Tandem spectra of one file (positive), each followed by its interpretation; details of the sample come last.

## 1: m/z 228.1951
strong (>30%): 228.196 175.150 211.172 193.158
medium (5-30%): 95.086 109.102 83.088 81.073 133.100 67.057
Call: The ion is C13H26NO2+. Observed at 3.0 min.

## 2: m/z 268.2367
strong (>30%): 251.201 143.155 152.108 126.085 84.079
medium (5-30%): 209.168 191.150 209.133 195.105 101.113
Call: Low-mass fragments fit 143.155 C8H19N2+. Observed at 2.6 min.

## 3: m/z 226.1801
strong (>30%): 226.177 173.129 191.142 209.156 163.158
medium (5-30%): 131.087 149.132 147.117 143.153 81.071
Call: Precursor loses H2O + NH3 to 191.142. Low-mass fragments fit 149.132 C11H17+, 81.071 C6H9+. Observed at 3.0 min.

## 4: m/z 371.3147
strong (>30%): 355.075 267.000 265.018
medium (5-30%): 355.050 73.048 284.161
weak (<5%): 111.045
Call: Likely siloxane background ion. Estimated probability 0.95. Observed at 2.9 min.

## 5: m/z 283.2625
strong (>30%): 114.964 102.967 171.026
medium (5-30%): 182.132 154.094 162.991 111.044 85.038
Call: Ion formula probably C18H35O2+. Possibly formed in the source. Some main peaks are unassigned, so the spectrum may be mixed. Observed at 3.0 min.

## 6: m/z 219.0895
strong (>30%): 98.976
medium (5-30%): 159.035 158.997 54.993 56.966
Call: Likely metal adduct ion. Estimated probability 0.71. Observed at 2.6 min.

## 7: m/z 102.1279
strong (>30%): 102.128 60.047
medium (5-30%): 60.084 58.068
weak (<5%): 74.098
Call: Ion formula probably C6H16N+. Observed at 3.0 min.

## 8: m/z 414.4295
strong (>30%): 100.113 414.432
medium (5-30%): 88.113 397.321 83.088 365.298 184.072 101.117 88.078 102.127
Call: Low-mass fragments fit 102.127 C6H16N+, 100.113 C6H14N+, 88.113 C5H14N+. Candidate ion formulas, none certain: C26H56NO2+ 0.36. Observed at 2.6 min.

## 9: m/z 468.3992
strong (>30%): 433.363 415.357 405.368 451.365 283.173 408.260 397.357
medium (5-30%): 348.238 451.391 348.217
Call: Precursor loses H2O + NH3 to 433.363. Observed at 2.7 min.

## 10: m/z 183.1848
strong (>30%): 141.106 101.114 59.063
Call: Ion formula probably C11H23N2+. This scan alone may not settle the call. Observed at 2.9 min.

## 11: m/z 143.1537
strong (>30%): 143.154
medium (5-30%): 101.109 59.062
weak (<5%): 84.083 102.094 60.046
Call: Ion formula probably C8H19N2+. The call may need more than this one scan. Observed at 2.6 min.

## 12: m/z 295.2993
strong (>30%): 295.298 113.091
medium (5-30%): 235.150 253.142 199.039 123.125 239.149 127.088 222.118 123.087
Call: Not annotated. Observed at 2.7 min.

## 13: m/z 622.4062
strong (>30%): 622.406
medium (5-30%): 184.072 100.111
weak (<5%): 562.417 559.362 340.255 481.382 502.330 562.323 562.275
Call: Ion formula probably C31H61NO9P+. Estimated probability 0.72. Observed at 2.9 min.
Peak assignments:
100.111: C6H14N+
184.072: C9H12O4+•
481.382: C29H54O3P+
502.330: C26H49NO6P+
559.362: C29H54NO7P+•
622.406: precursor

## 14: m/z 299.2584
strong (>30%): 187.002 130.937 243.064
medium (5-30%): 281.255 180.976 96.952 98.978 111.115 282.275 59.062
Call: Ion formula probably C18H35O3+. This scan alone may not settle the call. Some main peaks are unassigned, so the spectrum may be mixed. Observed at 2.7 min.

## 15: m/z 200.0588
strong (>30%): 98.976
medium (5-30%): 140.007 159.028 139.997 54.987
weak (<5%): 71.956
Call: Reads as calcium adduct ion (CaC7H14NO3+). Estimated probability 0.58. Observed at 2.6 min.

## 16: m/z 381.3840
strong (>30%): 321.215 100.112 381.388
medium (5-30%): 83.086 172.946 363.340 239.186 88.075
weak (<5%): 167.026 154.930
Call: Ion formula probably C24H49N2O+. Observed at 2.7 min.

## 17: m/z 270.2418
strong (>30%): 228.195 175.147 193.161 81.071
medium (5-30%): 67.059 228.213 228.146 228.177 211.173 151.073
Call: Precursor loses C3H6 to 228.195. Observed at 3.0 min.

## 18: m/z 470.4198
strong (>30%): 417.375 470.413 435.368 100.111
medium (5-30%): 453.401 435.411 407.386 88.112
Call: Low-mass fragments fit 100.111 C6H14N+, 88.112 C5H14N+. Observed at 2.9 min.

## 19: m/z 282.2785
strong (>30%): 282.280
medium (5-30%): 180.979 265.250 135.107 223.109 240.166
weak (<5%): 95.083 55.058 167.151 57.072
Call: Ion formula probably C18H36NO+. Observed at 2.7 min.

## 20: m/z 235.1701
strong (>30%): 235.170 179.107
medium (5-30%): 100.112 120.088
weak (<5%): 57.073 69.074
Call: C15H23O2+; most likely C15H22O2 as [M+H]+. No structure assigned. Estimated probability 0.89. Observed at 2.9 min.
Structure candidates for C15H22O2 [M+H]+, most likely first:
12% butan-2-yl 4-tert-butylbenzoate, CCC(C)OC(=O)c1ccc(C(C)(C)C)cc1
7% butyl 4-tert-butylbenzoate, CCCCOC(=O)c1ccc(C(C)(C)C)cc1
4% 3-butoxy-4-(3-methylbut-2-enyl)phenol, CCCCOc1cc(O)ccc1CC=C(C)C
77% other
Peak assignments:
179.107: C11H15O2+ loss of C4H8
235.170: precursor

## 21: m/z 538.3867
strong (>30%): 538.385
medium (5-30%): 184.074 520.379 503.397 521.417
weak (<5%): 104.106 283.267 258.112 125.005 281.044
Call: Tentatively the lipid LPC 19:0 (C27H56NO7P, [M+H]+). Estimated probability 0.68. Observed at 2.9 min.
Peak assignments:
184.074: C5H15NO4P+
520.379: C27H55NO6P+ loss of H2O
538.385: precursor

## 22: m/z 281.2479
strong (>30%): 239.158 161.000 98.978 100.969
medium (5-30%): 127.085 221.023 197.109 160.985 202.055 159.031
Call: The ion is C18H33O2+. This scan alone may not settle the call. Some main peaks are unassigned, so the spectrum may be mixed. Observed at 2.8 min.

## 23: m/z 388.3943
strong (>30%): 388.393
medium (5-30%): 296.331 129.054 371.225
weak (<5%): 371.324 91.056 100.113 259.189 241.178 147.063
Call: The ion is C27H50N+. This scan alone may not settle the call. Observed at 3.0 min.

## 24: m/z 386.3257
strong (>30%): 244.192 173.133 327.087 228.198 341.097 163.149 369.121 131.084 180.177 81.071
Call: Ion formula probably C22H44NO4+. Observed at 3.0 min.

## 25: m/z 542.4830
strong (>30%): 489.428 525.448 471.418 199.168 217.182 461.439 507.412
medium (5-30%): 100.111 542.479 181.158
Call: No annotation. Observed at 2.6 min.

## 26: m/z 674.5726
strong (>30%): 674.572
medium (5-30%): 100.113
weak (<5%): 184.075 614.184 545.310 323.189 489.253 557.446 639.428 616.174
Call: Ion formula probably C42H76NO5+. This scan alone may not settle the call. Estimated probability 0.75. Observed at 2.6 min.
Peak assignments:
100.113: C6H14N+
184.075: C12H10NO+
557.446: C35H59NO4+•
674.572: precursor

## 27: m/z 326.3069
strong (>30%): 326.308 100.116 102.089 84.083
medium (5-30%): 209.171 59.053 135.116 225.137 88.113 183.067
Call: Ion formula probably C20H40NO2+. Observed at 2.7 min.

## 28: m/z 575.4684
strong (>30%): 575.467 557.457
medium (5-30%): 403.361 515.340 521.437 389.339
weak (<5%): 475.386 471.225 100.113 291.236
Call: Ion formula probably C36H63O5+. This scan alone may not settle the call. Estimated probability 0.86. Observed at 2.6 min.
Peak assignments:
521.437: C36H57O2+ loss of 3 H2O
557.457: C36H61O4+ loss of H2O
575.467: precursor

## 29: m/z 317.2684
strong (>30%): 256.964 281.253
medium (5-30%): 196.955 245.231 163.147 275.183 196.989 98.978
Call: The ion is C18H37O4+. This scan alone may not settle the call. Some main peaks are unassigned, so the spectrum may be mixed. Observed at 2.7 min.

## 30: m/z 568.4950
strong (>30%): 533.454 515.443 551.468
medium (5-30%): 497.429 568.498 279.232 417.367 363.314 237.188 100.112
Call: Ion formula probably C34H66NO5+. Estimated probability 0.58. Observed at 3.0 min.
Peak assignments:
279.232: C18H31O2+
533.454: C34H61O4+ loss of H2O + NH3
551.468: C34H63O5+ loss of NH3
568.498: precursor

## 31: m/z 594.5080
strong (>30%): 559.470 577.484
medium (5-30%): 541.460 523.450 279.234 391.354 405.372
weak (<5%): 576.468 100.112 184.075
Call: C36H68NO5+; most likely C36H64O5 as [M+NH4]+. No structure assigned. Estimated probability 0.85. Observed at 2.9 min.
Peak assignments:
405.372: C27H49O2+
523.450: C36H59O2+ loss of H9NO3
541.460: C36H61O3+ loss of 2 H2O + NH3
559.470: C36H63O4+ loss of H2O + NH3
577.484: C36H65O5+ loss of NH3

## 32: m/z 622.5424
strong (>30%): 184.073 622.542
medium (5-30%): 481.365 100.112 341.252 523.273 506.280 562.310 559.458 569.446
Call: Low-mass fragments fit 100.112 C6H14N+. Observed at 2.7 min.

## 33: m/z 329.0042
strong (>30%): 98.985 329.002 252.999 174.991 250.994
medium (5-30%): 252.993 176.981
weak (<5%): 176.993
Call: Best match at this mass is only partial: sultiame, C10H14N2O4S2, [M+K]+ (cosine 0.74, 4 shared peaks). Observed at 3.0 min.

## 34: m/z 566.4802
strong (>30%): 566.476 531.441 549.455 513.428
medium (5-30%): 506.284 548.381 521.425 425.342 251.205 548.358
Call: Ion formula probably C34H64NO5+. Estimated probability 0.55. Observed at 2.9 min.
Peak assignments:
513.428: C34H57O3+ loss of 2 H2O + NH3
531.441: C34H59O4+ loss of H2O + NH3
549.455: C34H61O5+ loss of NH3
566.476: precursor

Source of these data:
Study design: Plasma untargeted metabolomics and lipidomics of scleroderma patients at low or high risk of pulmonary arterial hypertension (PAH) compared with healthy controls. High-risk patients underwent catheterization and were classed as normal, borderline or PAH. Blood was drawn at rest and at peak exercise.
Run type: pooled QC
Method: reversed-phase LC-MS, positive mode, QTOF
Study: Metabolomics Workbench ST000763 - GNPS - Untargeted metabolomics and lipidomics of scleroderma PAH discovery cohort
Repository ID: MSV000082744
